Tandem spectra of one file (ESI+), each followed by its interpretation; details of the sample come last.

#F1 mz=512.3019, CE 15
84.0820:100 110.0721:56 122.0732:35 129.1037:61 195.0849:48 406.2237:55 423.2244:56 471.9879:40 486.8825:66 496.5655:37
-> Formula: undetermined. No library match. The spectrum may be mixed. tR 121 s.

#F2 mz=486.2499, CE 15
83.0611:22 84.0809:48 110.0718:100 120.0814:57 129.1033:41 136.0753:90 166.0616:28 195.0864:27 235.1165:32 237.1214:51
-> Formula: undetermined. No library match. The spectrum may be mixed. tR 123 s.

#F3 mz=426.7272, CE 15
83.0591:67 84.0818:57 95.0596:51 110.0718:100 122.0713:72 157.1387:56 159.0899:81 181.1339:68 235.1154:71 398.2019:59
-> Formula: undetermined. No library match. The spectrum may be mixed. tR 121 s.

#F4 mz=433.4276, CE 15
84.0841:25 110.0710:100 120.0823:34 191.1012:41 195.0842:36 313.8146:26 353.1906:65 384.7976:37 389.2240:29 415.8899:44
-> Formula: undetermined. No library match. The spectrum may be mixed. tR 120 s.

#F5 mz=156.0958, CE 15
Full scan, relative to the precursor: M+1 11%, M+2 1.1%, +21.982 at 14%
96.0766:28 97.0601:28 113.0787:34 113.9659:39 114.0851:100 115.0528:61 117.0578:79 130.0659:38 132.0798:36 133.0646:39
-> Losses from the precursor: C2H2O to 114.0851. Formula: undetermined. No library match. tR 109 s.

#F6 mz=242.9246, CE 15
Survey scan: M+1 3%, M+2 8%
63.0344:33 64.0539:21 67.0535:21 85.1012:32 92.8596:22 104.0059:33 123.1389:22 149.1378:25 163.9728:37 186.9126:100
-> Formula: undetermined. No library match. tR 43 s.

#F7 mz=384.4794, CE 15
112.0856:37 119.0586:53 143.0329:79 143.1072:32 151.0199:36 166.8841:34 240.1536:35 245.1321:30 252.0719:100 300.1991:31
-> Formula: undetermined. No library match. The spectrum may be mixed. tR 119 s.

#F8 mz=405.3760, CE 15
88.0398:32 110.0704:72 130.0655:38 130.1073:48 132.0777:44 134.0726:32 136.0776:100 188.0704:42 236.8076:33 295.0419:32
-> Formula: undetermined. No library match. The spectrum may be mixed. tR 125 s.

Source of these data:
MS platform: Waters SYNAPT G2-S
